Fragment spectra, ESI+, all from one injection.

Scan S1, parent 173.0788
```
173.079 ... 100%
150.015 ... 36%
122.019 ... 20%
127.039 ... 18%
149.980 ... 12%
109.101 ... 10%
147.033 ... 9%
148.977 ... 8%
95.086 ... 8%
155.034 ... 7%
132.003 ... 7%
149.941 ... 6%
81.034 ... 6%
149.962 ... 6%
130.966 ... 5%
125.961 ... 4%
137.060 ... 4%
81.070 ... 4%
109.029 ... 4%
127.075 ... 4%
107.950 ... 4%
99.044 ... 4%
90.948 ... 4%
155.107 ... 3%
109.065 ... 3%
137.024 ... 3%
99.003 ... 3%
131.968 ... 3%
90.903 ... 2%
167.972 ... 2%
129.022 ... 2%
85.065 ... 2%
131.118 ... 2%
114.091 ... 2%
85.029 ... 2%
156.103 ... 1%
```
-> Tentative composition C6H14NaO4+. Another ion of the same compound would help confirm this. RT 3.4 min.

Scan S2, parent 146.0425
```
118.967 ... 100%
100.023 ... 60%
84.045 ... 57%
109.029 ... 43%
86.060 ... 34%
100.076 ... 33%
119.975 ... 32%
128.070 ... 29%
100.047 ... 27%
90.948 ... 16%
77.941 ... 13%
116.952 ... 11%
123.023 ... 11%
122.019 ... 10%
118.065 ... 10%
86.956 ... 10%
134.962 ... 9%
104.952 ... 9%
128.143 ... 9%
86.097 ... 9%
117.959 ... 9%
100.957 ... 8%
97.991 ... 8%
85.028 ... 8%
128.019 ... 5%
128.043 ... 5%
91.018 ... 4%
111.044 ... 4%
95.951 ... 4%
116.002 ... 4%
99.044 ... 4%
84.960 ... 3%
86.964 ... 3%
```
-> No annotation. RT 3.5 min.

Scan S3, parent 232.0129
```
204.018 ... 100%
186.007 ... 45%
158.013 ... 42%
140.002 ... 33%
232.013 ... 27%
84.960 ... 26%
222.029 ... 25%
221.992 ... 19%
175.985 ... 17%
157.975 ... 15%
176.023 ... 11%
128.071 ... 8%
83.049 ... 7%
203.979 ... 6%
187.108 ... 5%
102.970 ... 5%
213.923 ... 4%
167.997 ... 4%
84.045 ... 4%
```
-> Reads as calcium adduct ion (CaC6H10NO6+). RT 3.5 min.

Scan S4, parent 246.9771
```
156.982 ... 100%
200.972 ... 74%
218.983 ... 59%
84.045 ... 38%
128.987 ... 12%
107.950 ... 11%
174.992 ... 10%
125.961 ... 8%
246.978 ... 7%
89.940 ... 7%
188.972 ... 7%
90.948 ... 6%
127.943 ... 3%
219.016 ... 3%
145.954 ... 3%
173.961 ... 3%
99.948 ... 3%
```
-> Likely inorganic or metal-containing ion. RT 3.5 min.

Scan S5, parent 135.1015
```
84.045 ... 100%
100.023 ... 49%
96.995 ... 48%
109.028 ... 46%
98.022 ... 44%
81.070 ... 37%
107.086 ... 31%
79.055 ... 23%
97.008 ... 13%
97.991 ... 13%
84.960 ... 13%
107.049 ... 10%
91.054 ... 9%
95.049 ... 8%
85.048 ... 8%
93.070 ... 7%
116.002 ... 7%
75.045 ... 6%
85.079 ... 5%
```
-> C6H15O3+; most likely C6H14O3 as [M+H]+. No structure assigned. Much of the strong signal is not assigned to this ion. RT 3.6 min.

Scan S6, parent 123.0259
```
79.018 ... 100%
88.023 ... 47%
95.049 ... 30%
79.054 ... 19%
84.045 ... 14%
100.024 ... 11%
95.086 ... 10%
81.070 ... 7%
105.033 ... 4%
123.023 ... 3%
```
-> Unassigned. RT 3.6 min.

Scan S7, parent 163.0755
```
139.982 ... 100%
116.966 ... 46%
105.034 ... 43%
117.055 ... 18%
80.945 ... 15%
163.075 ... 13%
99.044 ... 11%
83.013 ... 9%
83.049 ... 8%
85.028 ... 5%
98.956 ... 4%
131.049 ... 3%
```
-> Composition C10H11O2+; not identified further. May be an in-source fragment. Much of the strong signal is not assigned to this ion. RT 3.6 min.

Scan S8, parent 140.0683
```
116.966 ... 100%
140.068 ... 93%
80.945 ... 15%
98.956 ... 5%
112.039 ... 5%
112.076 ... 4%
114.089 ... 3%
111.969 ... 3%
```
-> Likely inorganic or metal-containing ion. RT 3.7 min.

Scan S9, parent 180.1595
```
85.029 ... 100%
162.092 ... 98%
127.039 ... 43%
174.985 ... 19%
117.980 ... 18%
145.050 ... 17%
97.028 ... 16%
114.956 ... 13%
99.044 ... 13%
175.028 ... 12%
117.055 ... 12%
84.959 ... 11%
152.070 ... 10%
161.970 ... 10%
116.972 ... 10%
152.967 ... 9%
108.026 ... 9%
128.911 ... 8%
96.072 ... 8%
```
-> Unassigned. RT 3.8 min.

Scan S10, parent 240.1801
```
195.123 ... 100% = C8H19O5+ loss of C2H7N
89.060 ... 60% = C4H9O2+ loss of C6H17NO3
133.086 ... 12%
150.997 ... 6%
90.063 ... 5%
```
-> Tentatively 3,6,9,12-Tetraoxatetradecan-1-ol, CCOCCOCCOCCOCCO (C10H22O5, [M+NH4]+). Class: Organooxygen compounds. A better scan would help confirm this. RT 3.9 min.
Ranked candidates for C10H22O5 [M+NH4]+: 3,6,9,12-Tetraoxatetradecan-1-ol, CCOCCOCCOCCOCCO 59% | something else 41%

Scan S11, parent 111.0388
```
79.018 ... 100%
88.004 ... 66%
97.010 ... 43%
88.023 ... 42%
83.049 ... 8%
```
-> Not annotated. RT 3.9 min.

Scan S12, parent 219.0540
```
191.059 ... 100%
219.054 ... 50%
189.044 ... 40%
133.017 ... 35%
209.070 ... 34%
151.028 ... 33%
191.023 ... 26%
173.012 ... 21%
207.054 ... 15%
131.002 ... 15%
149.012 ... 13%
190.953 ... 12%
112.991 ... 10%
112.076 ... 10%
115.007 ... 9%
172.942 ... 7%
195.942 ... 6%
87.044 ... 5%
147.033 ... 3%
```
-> Reads as calcium adduct ion (CaC7H15O5+). RT 4.0 min.

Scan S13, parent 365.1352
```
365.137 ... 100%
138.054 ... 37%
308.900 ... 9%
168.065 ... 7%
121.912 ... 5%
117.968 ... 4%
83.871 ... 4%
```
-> Composition C20H22NaO5+; not identified further. Another ion of the same compound would help confirm this. RT 4.0 min.

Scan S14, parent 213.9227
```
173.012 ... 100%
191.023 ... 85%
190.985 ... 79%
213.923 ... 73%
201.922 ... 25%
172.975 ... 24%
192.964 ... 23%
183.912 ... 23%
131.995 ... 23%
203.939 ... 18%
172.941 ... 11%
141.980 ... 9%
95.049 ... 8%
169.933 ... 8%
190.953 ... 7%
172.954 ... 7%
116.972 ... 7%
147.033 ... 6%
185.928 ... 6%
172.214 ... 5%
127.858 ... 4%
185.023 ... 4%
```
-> Likely inorganic or metal-containing ion. A better scan would help confirm this. RT 4.0 min.

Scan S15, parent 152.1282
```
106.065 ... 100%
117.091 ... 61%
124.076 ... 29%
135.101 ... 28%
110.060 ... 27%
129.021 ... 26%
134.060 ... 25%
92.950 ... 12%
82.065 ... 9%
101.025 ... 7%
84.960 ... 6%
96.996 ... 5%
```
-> Tentative composition C6H18NO3+. The call may need more than this one scan. RT 4.0 min.
